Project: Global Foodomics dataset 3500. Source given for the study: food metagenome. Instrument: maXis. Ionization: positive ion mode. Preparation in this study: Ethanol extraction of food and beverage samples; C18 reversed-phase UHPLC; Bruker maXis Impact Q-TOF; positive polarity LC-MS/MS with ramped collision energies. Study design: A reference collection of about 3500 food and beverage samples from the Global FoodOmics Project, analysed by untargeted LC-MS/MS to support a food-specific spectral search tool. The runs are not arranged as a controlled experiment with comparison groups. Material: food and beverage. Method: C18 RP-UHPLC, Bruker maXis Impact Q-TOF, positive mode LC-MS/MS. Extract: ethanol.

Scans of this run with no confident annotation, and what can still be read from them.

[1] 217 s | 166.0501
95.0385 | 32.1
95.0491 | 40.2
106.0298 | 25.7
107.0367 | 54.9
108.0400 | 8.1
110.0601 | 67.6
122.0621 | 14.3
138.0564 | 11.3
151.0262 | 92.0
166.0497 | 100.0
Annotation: Best ion formula, uncertain: C8H8NO3+. This spectrum alone may not be enough to confirm it. (p = 0.84).
Peak assignments: 166.0497 C8H8NO3+ precursor; 151.0262 C7H5NO3+•; 110.0601 C6H8NO+; 107.0367 C6H5NO+•; 106.0298 C6H4NO+; 95.0491 C6H7O+
Candidates for C8H7NO3 [M+H]+, with the chance of each: Coixol, COc1ccc2nc(O)oc2c1 (33%); 5-methoxy-3H-1,3-benzoxazol-2-one, COc1ccc2oc(=O)[nH]c2c1 (8%); none of these (59%)

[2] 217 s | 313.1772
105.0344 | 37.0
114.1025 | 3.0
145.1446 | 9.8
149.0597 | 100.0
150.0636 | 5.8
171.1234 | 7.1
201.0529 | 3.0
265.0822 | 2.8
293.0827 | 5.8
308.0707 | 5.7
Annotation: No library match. Formula: undetermined. By mass alone: 171.1234 C7H15N4O+, 145.1446 C6H17N4+.

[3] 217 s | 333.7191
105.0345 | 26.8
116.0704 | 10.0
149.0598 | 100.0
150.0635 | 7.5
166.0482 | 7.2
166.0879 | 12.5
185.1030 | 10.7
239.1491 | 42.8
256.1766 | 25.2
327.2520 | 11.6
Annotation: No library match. Formula: undetermined. By mass alone: 116.0704 C5H10NO2+.

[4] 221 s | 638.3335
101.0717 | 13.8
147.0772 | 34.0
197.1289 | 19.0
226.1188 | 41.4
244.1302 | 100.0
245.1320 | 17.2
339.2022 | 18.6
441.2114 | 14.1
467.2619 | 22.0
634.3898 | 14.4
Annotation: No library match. Formula: undetermined. By mass alone: 101.0717 C4H9N2O+.

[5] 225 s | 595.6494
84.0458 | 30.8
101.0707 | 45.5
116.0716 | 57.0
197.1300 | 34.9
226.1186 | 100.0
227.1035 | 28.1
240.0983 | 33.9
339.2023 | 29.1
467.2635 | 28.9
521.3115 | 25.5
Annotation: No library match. Formula: undetermined. By mass alone: 101.0707 C4H9N2O+.

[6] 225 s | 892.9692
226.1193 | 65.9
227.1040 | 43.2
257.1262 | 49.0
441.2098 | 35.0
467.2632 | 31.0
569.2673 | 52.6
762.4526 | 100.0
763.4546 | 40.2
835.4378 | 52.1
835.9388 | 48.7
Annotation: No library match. Formula: undetermined.

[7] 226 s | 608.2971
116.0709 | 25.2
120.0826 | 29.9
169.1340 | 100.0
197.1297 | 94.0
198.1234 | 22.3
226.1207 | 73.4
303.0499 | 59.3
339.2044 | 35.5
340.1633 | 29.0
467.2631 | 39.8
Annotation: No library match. Formula: undetermined. By mass alone: 169.1340 C9H17N2O+, 116.0709 C5H10NO2+.

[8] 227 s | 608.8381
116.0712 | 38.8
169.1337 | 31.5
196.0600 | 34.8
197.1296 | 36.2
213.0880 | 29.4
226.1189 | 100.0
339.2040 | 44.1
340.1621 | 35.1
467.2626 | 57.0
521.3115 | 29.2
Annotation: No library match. Formula: undetermined. By mass alone: 169.1337 C9H17N2O+, 116.0712 C5H10NO2+.

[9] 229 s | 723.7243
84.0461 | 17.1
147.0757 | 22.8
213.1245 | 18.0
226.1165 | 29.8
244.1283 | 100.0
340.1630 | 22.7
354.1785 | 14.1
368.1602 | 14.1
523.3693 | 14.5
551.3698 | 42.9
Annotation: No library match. Formula: undetermined. By mass alone: 147.0757 C5H11N2O3+.

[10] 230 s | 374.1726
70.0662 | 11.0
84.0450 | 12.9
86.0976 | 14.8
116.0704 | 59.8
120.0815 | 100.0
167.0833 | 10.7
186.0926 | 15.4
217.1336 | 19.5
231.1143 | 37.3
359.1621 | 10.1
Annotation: Tentatively O=C1CCC(C(=O)NC(Cc2ccccc2)C(=O)N2CCCC2C(=O)O)N1 or a related isomer (C19H23N3O5, [M+H]+). (p = 0.50).
Peak assignments: 217.1336 C13H17N2O+; 120.0815 C8H10N+; 116.0704 C5H10NO2+; 84.0450 C4H6NO+; 70.0662 C4H8N+
Candidates for C19H23N3O5 [M+H]+, with the chance of each: O=C1CCC(C(=O)NC(Cc2ccccc2)C(=O)N2CCCC2C(=O)O)N1 (40%); none of these (60%)

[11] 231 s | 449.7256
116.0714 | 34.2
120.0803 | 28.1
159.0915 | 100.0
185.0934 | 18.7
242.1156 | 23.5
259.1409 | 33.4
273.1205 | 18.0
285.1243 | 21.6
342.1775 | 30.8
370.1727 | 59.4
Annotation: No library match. Formula: undetermined. By mass alone: 159.0915 C10H11N2+, 120.0803 C8H10N+, 116.0714 C5H10NO2+. Often a marker: 159.0915 (tryptophan immonium), 120.0803 (phenylalanine immonium); isomers are possible.

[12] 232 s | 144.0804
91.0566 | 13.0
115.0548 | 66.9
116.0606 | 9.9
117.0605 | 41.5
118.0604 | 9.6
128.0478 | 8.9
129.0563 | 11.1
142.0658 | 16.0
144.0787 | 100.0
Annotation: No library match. Formula: undetermined. By mass alone: 142.0658 C10H8N+, 115.0548 C9H7+.

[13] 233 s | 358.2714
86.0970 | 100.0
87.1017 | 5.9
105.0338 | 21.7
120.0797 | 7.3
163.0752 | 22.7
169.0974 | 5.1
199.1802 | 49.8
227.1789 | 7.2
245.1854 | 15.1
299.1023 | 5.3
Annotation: Likely formula C18H35N3O4 ([M+H]+, ion C18H36N3O4+). (p = 0.95).
Peak assignments: 245.1854 C12H25N2O3+; 227.1789 C17H23+; 199.1802 C11H23N2O+; 169.0974 C8H13N2O2+; 163.0752 C10H11O2+; 105.0338 C7H5O+; 86.0970 C5H12N+
Candidates for C18H35N3O4 [M+H]+, with the chance of each: Leu-leu-leu, CC(C)CC(N)C(=O)NC(CC(C)C)C(=O)NC(CC(C)C)C(=O)O (15%); Ile-Ile-Ile, CCC(C)C(N)C(=O)NC(C(=O)NC(C(=O)O)C(C)CC)C(C)CC (4%); none of these (81%)

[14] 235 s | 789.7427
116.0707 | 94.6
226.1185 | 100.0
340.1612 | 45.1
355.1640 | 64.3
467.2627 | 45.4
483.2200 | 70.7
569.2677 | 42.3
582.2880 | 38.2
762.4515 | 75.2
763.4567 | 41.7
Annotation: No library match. Formula: undetermined. By mass alone: 116.0707 C5H10NO2+.

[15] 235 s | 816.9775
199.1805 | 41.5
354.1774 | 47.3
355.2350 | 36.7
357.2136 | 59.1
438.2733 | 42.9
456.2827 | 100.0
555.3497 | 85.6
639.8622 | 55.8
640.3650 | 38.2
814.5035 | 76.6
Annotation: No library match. Formula: undetermined.

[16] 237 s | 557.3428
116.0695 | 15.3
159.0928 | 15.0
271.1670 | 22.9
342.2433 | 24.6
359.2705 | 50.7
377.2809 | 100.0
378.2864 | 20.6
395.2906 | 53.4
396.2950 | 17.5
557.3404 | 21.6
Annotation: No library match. Formula: undetermined. Neutral losses: C6H10O5 to 395.2906, C6H12O6 to 377.2809.

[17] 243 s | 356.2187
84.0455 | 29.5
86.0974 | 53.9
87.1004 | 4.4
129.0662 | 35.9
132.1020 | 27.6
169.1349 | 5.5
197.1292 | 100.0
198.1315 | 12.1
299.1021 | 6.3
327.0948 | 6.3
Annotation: Likely formula C17H29N3O5 ([M+H]+, ion C17H30N3O5+). A better scan would help confirm this. (p = 0.73).
Peak assignments: 197.1292 C10H17N2O2+; 132.1020 C6H14NO2+; 129.0662 C5H9N2O2+; 86.0974 C5H12N+

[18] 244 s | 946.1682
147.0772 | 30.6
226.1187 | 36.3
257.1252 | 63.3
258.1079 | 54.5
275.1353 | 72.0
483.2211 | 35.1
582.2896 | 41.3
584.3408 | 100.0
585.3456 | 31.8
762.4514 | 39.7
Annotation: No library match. Formula: undetermined.

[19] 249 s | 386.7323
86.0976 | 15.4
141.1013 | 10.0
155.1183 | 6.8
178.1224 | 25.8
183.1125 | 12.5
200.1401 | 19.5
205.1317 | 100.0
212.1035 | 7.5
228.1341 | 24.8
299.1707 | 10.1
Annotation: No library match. Formula: undetermined. By mass alone: 155.1183 C8H15N2O+.

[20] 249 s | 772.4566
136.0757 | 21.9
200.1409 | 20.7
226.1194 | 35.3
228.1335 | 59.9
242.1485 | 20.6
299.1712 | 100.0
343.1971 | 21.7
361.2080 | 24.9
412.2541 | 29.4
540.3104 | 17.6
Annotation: Best ion formula, uncertain: C34H62N9O11+. Another ion of the same compound would help confirm this. (p = 0.75).
Peak assignments: 226.1194 C10H16N3O3+; 136.0757 C8H10NO+

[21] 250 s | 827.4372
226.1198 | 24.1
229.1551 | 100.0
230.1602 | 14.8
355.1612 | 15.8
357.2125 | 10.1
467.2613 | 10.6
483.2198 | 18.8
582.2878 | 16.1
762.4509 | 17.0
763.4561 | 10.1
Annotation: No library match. Formula: undetermined.

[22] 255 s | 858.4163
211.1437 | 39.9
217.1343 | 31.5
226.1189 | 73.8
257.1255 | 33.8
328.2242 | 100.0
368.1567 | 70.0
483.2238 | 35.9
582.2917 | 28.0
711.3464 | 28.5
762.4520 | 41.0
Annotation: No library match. Formula: undetermined.

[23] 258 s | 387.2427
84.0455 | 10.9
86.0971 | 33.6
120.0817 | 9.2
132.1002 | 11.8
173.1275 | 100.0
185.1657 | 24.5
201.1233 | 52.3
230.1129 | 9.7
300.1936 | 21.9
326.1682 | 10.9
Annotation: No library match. Formula: undetermined. By mass alone: 120.0817 C8H10N+, 86.0971 C5H12N+. Often a marker: 86.0971 (leucine or isoleucine immonium); isomers are possible.

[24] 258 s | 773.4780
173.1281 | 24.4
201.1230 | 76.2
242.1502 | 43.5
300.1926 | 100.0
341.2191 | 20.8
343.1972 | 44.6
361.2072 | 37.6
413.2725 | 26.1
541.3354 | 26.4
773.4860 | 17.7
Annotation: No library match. Formula: undetermined.

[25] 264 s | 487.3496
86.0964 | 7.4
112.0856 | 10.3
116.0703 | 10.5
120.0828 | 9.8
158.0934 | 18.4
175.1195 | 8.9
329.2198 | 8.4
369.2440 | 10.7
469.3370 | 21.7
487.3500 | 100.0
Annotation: Best ion formula, uncertain: C24H47N4O6+. (p = 0.56).
Peak assignments: 487.3500 C24H47N4O6+ precursor; 469.3370 C24H45N4O5+; 175.1195 C6H15N4O2+; 158.0934 C6H12N3O2+; 116.0703 C5H10NO2+; 86.0964 C5H12N+

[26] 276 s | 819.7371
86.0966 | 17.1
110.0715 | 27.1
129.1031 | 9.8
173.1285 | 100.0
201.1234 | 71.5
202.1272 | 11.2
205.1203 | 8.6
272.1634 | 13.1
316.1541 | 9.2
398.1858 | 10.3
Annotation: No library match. Formula: undetermined. By mass alone: 129.1031 C6H13N2O+, 86.0966 C5H12N+. Often a marker: 86.0966 (leucine or isoleucine immonium); isomers are possible.

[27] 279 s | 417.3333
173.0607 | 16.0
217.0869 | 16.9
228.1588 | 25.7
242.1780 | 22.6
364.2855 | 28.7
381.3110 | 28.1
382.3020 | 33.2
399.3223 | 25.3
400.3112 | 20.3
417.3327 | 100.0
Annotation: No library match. Formula: undetermined. Neutral losses: H2O to 399.3223, 2 H2O to 381.3110.

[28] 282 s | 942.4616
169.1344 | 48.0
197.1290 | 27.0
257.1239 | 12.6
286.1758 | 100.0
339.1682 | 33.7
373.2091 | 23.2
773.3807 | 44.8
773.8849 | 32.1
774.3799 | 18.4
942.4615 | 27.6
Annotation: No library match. Formula: undetermined. By mass alone: 169.1344 C9H17N2O+.

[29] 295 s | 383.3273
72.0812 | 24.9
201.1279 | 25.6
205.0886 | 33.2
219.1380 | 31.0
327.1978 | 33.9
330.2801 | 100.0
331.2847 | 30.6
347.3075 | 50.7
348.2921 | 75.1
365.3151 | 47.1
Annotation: Likely formula C22H42N2O3 ([M+H]+, ion C22H43N2O3+).

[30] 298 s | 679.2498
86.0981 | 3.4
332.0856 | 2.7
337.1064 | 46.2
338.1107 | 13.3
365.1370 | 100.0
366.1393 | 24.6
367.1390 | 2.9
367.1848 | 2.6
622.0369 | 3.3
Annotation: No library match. Formula candidates: C35H39N2O12+ 0.09.

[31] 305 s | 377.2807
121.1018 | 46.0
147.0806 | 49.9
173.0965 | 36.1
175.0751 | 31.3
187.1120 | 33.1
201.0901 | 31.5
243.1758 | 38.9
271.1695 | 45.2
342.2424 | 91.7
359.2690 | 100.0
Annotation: Likely formula C22H36N2O3 ([M+H]+, ion C22H37N2O3+). (p = 0.71).
Peak assignments: 359.2690 C22H35N2O2+; 342.2424 C22H32NO2+; 243.1758 C17H23O+; 187.1120 C13H15O+; 175.0751 C11H11O2+; 173.0965 C12H13O+; 147.0806 C10H11O+; 121.1018 C9H13+

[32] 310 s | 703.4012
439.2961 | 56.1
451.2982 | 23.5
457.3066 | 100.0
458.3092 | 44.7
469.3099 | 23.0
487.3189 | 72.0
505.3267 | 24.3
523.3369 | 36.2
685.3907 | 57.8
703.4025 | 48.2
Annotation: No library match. Formula: undetermined. Neutral losses: H2O to 685.3907, C6H12O6 to 523.3369.

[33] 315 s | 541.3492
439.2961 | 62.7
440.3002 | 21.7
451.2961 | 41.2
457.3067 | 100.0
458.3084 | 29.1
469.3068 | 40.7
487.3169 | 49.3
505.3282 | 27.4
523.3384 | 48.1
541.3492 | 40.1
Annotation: Likely formula C28H48N2O8 ([M+H]+, ion C28H49N2O8+). (p = 0.75).
Peak assignments: 541.3492 C28H49N2O8+ precursor; 523.3384 C28H47N2O7+; 505.3282 C28H45N2O6+; 487.3169 C28H43N2O5+; 469.3068 C28H41N2O4+; 457.3067 C27H41N2O4+; 451.2961 C28H39N2O3+; 439.2961 C27H39N2O3+

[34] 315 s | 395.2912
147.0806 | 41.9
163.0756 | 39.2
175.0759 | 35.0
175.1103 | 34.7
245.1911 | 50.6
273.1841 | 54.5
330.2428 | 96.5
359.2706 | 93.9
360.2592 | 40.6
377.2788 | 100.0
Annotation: Likely formula C22H38N2O4 ([M+H]+, ion C22H39N2O4+). A better scan would help confirm this. (p = 0.75).
Peak assignments: 377.2788 C22H37N2O3+; 359.2706 C22H35N2O2+; 330.2428 C21H32NO2+; 245.1911 C17H25O+; 175.0759 C11H11O2+; 163.0756 C10H11O2+; 147.0806 C10H11O+
